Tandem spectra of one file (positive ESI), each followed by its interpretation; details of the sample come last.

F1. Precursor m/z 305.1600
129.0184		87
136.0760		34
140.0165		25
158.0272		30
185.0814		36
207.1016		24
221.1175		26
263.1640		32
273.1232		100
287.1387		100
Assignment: By mass alone: 136.0760 C8H10NO+, 129.0184 C5H5O4+. It comes off at 3.7 min.

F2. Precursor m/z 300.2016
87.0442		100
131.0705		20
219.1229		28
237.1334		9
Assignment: Tentatively Hexaethylene glycol, OCCOCCOCCOCCOCCOCCO (C12H26O7, [M+NH4]+). Estimated probability 0.60. It comes off at 3.7 min.
Peaks:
- 237.1334 C10H21O6+ loss of C2H9NO
- 219.1229 C10H19O5+ loss of C2H11NO2
- 131.0705 C6H11O3+
- 87.0442 C4H7O2+
Ranked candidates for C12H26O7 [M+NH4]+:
- 0.60 Hexaethylene glycol, OCCOCCOCCOCCOCCOCCO
- 0.40 something else

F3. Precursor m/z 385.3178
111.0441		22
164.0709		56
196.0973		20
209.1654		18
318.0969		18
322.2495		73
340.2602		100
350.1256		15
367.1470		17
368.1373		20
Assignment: Tentative formulas, best first: C20H41N4O3+, score 0.30. Neutral losses: C2H7N to 340.2602. By mass alone: 111.0441 C6H7O2+. It comes off at 3.7 min.

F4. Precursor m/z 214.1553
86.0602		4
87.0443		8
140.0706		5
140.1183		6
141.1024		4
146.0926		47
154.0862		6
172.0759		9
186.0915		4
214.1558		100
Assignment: Best ion formula, uncertain: C10H20N3O2+. This spectrum alone may not be enough to confirm it. Estimated probability 0.84. It comes off at 3.7 min.
Peaks:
- 214.1558 precursor
- 154.0862 C8H12NO2+ loss of C2H8N2
- 146.0926 C5H12N3O2+ loss of C5H8
- 141.1024 C7H13N2O+ loss of C3H7NO
- 140.1183 C7H14N3+ loss of C3H6O2
- 140.0706 C7H10NO2+ loss of C3H10N2
- 87.0443 C4H7O2+
- 86.0602 C4H8NO+
Ranked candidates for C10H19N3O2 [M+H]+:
- 0.15 CC(C)=CCNC(N)=NCCCC(=O)O
- 0.07 N-(3-carboxypropyl)-N-(3-methyl-2-butenyl) guanidine, CC(C)=CCN(CCCC(=O)O)C(=N)N
- 0.04 CC(C)=CCOC(=O)CCCN=C(N)N (in silico)
- 0.74 something else

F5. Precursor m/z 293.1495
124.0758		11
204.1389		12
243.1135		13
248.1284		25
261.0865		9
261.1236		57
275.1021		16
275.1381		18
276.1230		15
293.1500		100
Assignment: Composition C15H21N2O4+; not identified further. This scan alone may not settle the call. Estimated probability 0.94. It comes off at 3.8 min.
Peaks:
- 293.1500 precursor
- 276.1230 C15H18NO4+ loss of NH3
- 261.1236 C14H17N2O3+ loss of CH4O
- 248.1284 C14H18NO3+ loss of CH3NO
- 243.1135 C14H15N2O2+ loss of CH6O2
- 204.1389 C13H18NO+ loss of C2H3NO3
- 124.0758 C7H10NO+
Ranked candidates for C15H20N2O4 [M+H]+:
- 0.13 Bripiodionen, CC(C)C1OC(=C2C(=O)C(CC(N)=O)N=C2O)C=CC1C
- 0.10 Epiderstatin, CC1CC(C)C(O)=NC1=CC(=O)CC1CC(=O)N=C(O)C1
- 0.03 CC1CC(C)C(O)=C(C(=N)CC2CC(=O)NC(=O)C2)C1=O
- 0.74 something else

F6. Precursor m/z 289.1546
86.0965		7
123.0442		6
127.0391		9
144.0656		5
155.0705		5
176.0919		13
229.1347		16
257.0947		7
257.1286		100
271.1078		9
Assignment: Tentative formulas, best first: C16H21N2O3+, score 0.70. Top candidate: [M+H]+ of C16H20N2O3. Under C16H21N2O3+: assigned ions: 257.1286 C15H17N2O2+, 229.1347 C14H17N2O+, 155.0705 C8H11O3+, 144.0656 C6H10NO3+, 127.0391 C6H7O3+, 123.0442 C7H7O2+, 86.0965 C5H12N+. Neutral losses: CH4O to 257.1286, C2H4O2 to 229.1347. It comes off at 3.8 min.

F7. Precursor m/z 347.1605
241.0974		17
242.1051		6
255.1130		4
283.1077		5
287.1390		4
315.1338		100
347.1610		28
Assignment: [M+H]+ of C18H22N2O5; a weak lead is COc1cc(-c2nc3c(n2O)C(=O)CC(C)(C)C3)cc(OC)c1OC or something close to it. Estimated probability 0.52. It comes off at 3.8 min.
Peaks:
- 347.1610 precursor
- 315.1338 C17H19N2O4+ loss of CH4O
- 287.1390 C16H19N2O3+ loss of C2H4O2
- 283.1077 C16H15N2O3+ loss of C2H8O2
- 255.1130 C15H15N2O2+ loss of C3H8O3
- 241.0974 C14H13N2O2+

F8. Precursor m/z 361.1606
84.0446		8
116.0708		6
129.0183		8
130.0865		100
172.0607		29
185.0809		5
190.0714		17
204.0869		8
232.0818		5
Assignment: Tentative formulas, best first: C15H25N2O8+, score 0.50. By mass alone: 172.0607 C7H10NO4+, 130.0865 C6H12NO2+, 129.0183 C5H5O4+, 116.0708 C5H10NO2+, 84.0446 C4H6NO+. It comes off at 3.8 min.

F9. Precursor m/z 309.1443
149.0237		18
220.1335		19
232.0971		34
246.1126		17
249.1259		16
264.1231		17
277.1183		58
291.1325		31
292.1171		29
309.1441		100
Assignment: Composition C15H21N2O5+; not identified further. This scan alone may not settle the call. Estimated probability 0.96. It comes off at 3.8 min.
Peaks:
- 309.1441 precursor
- 277.1183 C14H17N2O4+ loss of CH4O
- 264.1231 C14H18NO4+ loss of CH3NO
- 246.1126 C14H16NO3+ loss of CH5NO2
- 232.0971 C13H14NO3+ loss of C2H7NO2
- 220.1335 C13H18NO2+ loss of C2H3NO3
- 149.0237 C8H5O3+

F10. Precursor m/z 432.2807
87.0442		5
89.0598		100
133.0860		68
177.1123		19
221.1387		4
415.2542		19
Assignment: Likely Nonaethylene glycol, OCCOCCOCCOCCOCCOCCOCCOCCOCCO (C18H38O10, [M+NH4]+). Class: Organooxygen compounds. Estimated probability 0.88. It comes off at 3.8 min.
Peaks:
- 415.2542 C18H39O10+ loss of NH3
- 221.1387 C10H21O5+ (*CCOCCOCCOCCOCCO)
- 177.1123 C8H17O4+ (*CCOCCOCCOCCO)
- 133.0860 C6H13O3+ (*CCOCCOCCO)
- 89.0598 C4H9O2+ (*CCOCCO)
- 87.0442 C4H7O2+
Ranked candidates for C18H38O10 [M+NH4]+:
- 0.88 Nonaethylene glycol, OCCOCCOCCOCCOCCOCCOCCOCCOCCO
- 0.12 something else

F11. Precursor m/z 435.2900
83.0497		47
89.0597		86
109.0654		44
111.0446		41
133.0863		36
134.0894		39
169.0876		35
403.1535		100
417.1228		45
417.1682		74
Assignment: By mass alone: 133.0863 C6H13O3+, 111.0446 C6H7O2+, 109.0654 C7H9O+, 89.0597 C4H9O2+. It comes off at 3.9 min.

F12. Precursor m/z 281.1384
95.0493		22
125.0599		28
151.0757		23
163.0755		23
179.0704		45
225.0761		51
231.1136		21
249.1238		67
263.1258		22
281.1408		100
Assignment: Neutral losses: C4H8 to 225.0761. By mass alone: 151.0757 C9H11O2+, 125.0599 C7H9O2+, 95.0493 C6H7O+. It comes off at 3.9 min.

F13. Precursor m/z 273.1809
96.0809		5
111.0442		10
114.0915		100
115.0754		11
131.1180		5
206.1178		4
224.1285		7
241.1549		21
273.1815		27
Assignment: Ion C13H25N2O4+, likely [M+H]+ of C13H24N2O4; structure open. Class: Fatty Acyls. Estimated probability 0.99. It comes off at 3.9 min.
Peaks:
- 273.1815 precursor
- 241.1549 C12H21N2O3+ loss of CH4O
- 224.1285 C12H18NO3+ loss of CH7NO
- 206.1178 C12H16NO2+ loss of CH9NO2
- 131.1180 C6H15N2O+
- 115.0754 C6H11O2+
- 114.0915 C6H12NO+
- 111.0442 C6H7O2+
- 96.0809 C6H10N+
Ranked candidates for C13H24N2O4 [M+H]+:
- 0.07 NC(=O)CCCCCNC(=O)CCCCCC(=O)O (in silico)
- 0.05 COC(=O)CCCCC(=O)NCCCCCC(N)=O (in silico)
- 0.88 something else

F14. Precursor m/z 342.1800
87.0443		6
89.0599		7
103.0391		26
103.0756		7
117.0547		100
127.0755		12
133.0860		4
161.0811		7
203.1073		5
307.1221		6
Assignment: By mass alone: 161.0811 C7H13O4+, 127.0755 C7H11O2+, 117.0547 C5H9O3+, 103.0756 C5H11O2+, 103.0391 C4H7O3+, 89.0599 C4H9O2+, 87.0443 C4H7O2+. It comes off at 3.9 min.

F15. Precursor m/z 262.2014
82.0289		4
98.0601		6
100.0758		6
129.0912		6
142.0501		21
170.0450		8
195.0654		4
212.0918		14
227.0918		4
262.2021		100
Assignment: Best ion formula, uncertain: C13H28NO4+. This spectrum alone may not be enough to confirm it. It comes off at 3.9 min.

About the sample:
Source given for the study: environmental samples
Acquired on: Q Exactive
Study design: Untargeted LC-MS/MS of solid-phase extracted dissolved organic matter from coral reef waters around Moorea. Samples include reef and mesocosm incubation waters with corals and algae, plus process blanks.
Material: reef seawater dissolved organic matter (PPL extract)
Extract: solid-phase extraction (PPL)
Setting: coral reef, Moorea
Dataset: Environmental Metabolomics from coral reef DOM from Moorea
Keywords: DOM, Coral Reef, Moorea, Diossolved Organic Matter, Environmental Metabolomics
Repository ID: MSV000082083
